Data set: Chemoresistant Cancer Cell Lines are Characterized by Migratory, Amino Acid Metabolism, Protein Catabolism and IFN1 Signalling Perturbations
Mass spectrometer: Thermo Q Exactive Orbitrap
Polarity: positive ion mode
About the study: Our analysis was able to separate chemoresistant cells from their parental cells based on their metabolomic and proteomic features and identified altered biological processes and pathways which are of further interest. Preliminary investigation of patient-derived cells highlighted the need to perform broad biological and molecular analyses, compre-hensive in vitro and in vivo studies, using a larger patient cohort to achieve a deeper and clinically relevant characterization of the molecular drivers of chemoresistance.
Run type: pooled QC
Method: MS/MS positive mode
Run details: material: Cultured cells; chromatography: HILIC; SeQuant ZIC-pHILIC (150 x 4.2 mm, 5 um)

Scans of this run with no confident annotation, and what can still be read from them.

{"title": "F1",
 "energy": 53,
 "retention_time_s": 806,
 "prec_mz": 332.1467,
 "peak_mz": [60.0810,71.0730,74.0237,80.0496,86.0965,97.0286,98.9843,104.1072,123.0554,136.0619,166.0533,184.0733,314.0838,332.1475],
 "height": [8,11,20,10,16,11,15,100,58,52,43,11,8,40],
 "annotation": ["C3H10N+","","C2H4NO2+","C5H6N+","C5H12N+","C5H5O2+","H4O4P+","C5H14NO+","","","","C5H15NO4P+","","C11H27NO8P+ (precursor)"]}
Call: Ion formula probably C11H27NO8P+. Estimated probability 0.66. The spectrum may be mixed.
Candidates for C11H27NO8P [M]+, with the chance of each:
  C[N+](C)(C)CCOP(=O)(OCC(O)CO)OCC(O)CO, p=0.40
  C[N+](C)(C)CCOP(=O)(O)OC(CO)COCC(O)CO, p=0.13
  something else, p=0.47

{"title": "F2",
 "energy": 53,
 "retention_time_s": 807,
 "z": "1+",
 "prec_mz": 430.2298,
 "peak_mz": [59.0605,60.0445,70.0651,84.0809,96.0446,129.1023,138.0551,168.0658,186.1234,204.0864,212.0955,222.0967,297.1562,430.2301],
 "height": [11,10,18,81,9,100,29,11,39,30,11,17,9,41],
 "annotation": ["C2H7N2+","C2H6NO+","C4H8N+","C5H10N+","C5H6NO+","C6H13N2O+","C7H8NO2+","C8H10NO3+","C8H16N3O2+","C8H14NO5+","C13H12N2O+•","C8H16NO6+","C13H21N4O4+","C18H32N5O7+ (precursor)"]}
Call: Ion formula probably C18H32N5O7+. Estimated probability 0.52.

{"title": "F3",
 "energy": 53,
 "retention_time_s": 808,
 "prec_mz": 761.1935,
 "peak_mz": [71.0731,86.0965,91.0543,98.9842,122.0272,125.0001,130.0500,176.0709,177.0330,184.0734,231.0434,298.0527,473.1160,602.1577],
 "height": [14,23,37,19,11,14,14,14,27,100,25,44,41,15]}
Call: By mass alone: 130.0500 C5H8NO3+, 91.0543 C7H7+, 86.0965 C5H12N+. Commonly read as 91.0543 (benzyl or tropylium), though other structures fit.
